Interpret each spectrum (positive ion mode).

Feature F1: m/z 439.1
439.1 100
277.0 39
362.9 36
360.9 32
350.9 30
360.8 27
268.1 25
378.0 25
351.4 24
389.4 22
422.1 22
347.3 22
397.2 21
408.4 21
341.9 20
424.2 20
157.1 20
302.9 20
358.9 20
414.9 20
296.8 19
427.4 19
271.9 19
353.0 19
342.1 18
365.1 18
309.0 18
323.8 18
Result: The ion is C21H20NaO9+. Another ion of the same compound would help confirm this. Retention time: 15.0 min.

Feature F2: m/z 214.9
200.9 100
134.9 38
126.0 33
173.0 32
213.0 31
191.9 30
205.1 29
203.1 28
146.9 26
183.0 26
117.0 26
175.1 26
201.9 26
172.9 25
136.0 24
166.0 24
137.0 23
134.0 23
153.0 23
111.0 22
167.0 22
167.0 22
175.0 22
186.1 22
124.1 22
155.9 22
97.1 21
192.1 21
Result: Likely inorganic or metal-containing ion. Retention time: 15.1 min.

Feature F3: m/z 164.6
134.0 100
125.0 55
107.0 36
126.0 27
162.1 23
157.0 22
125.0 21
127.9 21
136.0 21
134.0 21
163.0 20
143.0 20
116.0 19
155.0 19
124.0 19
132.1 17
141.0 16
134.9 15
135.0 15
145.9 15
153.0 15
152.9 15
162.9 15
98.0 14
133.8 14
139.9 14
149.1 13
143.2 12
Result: Likely inorganic or metal-containing ion. Retention time: 15.2 min.

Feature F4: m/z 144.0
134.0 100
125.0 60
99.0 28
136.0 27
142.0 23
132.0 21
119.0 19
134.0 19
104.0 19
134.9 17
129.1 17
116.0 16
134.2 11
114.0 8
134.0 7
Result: Likely inorganic or metal-containing ion. Retention time: 15.2 min.

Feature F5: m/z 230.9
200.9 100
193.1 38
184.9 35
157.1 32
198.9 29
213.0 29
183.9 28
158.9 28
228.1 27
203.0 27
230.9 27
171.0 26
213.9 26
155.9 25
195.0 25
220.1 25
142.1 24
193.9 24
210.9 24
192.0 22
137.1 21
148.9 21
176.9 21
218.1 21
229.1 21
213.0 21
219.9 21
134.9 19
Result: Likely inorganic or metal-containing ion. Retention time: 15.3 min.

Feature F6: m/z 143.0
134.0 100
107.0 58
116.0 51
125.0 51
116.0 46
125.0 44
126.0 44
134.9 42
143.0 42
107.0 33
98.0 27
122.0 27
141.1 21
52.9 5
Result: Likely inorganic or metal-containing ion. Retention time: 15.3 min.

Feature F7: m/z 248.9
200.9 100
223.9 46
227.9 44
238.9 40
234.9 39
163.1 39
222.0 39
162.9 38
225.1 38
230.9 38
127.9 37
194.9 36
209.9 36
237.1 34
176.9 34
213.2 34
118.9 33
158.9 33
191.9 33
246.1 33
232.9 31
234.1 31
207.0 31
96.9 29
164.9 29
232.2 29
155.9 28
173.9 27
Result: Likely inorganic or metal-containing ion. Retention time: 15.3 min.

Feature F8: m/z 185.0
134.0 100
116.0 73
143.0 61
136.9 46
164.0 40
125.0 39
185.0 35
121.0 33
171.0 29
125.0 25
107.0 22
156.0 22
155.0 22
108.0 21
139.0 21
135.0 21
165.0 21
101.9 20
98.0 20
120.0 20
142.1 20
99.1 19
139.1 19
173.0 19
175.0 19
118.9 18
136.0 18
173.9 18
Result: Likely inorganic or metal-containing ion. Retention time: 15.5 min.

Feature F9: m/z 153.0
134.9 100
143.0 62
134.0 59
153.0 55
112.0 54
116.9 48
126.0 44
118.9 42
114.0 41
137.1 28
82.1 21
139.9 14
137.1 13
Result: Likely inorganic or metal-containing ion. Retention time: 15.5 min.

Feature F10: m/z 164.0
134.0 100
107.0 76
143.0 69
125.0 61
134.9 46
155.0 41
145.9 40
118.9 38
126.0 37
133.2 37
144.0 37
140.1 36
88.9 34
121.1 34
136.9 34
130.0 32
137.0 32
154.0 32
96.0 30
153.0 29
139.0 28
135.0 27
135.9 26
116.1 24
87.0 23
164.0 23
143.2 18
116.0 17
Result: Likely inorganic or metal-containing ion. Retention time: 15.5 min.

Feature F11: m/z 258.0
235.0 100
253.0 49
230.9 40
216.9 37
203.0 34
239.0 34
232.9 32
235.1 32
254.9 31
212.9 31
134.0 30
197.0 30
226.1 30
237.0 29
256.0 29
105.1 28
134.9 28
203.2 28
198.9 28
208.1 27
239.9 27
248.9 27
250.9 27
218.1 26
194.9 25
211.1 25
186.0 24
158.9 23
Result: Likely inorganic or metal-containing ion. Retention time: 15.5 min.

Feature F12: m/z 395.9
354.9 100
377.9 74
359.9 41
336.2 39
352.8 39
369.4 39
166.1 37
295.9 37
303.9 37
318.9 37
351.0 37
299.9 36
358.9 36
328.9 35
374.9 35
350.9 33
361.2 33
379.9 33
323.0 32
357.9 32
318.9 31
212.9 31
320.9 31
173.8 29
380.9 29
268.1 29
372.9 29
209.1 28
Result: Likely inorganic or metal-containing ion. Retention time: 15.5 min.

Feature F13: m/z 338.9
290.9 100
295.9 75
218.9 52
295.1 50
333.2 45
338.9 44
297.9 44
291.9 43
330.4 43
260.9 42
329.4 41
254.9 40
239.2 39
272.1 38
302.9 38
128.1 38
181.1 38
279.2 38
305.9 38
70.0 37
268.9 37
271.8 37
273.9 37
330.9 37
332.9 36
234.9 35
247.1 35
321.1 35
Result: Likely inorganic or metal-containing ion. Retention time: 15.9 min.

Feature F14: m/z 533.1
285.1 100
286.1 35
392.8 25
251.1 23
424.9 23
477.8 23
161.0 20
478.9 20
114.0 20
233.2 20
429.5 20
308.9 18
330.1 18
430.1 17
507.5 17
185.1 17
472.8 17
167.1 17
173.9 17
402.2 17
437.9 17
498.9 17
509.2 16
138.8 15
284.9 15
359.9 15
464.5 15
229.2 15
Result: Tentative composition C25H25O13+. Retention time: 15.9 min.

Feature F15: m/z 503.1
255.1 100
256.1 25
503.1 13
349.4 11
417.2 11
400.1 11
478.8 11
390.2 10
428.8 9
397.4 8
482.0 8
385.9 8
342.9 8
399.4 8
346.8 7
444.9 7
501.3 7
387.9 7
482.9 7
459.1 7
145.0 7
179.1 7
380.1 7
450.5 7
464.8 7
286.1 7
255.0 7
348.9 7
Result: Tentatively Malonyldaidzin, O=C(O)CC(=O)OCC1OC(Oc2ccc3c(=O)c(-c4ccc(O)cc4)coc3c2)C(O)C(O)C1O or a related isomer (C24H22O12, [M+H]+). Retention time: 16.0 min.
Candidates for C24H22O12 [M+H]+, with the chance of each: 0.20 O=C(O)CC(=O)OCC1OC(Oc2cc(O)c3c(=O)c(-c4ccccc4)coc3c2)C(O)C(O)C1O; 0.12 O=C(O)CC(=O)OC1C(Oc2ccc3c(=O)c(-c4ccc(O)cc4)coc3c2)OC(CO)C(O)C1O; 0.07 O=C(O)CC(=O)Oc1ccc(-c2coc3cc(OC4OC(CO)C(O)C(O)C4O)ccc3c2=O)cc1; 0.04 O=C(CC(=O)OC1OC(CO)C(O)C(O)C1O)Oc1ccc2c(=O)c(-c3ccc(O)cc3)coc2c1; 0.04 Malonyldaidzin, O=C(O)CC(=O)OCC1OC(Oc2ccc3c(=O)c(-c4ccc(O)cc4)coc3c2)C(O)C(O)C1O; 0.53 other

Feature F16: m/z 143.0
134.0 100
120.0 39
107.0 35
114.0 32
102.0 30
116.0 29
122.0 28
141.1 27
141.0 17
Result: Likely inorganic or metal-containing ion. Retention time: 16.0 min.

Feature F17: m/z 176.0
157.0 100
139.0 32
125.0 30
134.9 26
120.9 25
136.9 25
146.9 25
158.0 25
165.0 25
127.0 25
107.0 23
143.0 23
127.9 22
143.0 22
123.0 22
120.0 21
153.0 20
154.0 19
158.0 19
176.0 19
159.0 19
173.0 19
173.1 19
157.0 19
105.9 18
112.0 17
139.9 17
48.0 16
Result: Likely inorganic or metal-containing ion. Retention time: 16.1 min.

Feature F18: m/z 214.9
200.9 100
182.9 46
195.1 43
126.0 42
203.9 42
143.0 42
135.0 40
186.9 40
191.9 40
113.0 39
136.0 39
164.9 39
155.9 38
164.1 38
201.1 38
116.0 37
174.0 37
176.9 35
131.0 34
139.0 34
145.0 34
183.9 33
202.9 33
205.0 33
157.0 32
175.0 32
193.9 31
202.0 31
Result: Likely inorganic or metal-containing ion. Retention time: 16.2 min.

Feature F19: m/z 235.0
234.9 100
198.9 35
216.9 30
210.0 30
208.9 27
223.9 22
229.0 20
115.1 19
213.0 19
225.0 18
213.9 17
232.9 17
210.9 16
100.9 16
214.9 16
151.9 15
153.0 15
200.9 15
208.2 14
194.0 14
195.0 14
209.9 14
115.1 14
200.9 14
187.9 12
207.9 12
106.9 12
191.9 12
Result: Likely inorganic or metal-containing ion. Retention time: 16.2 min.

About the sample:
Acquired on: maXis
Study design: Mass spectrometry of mouse samples from a maternal immune stimulation model of autism. Samples cover feces, intestine, cecum, brain and serum, plus plant feed and control runs.
Run type: medium control
Dose: 2 mg per 100 uL
Material: plant feed
Dataset: Autism MIA mouse model 20140808
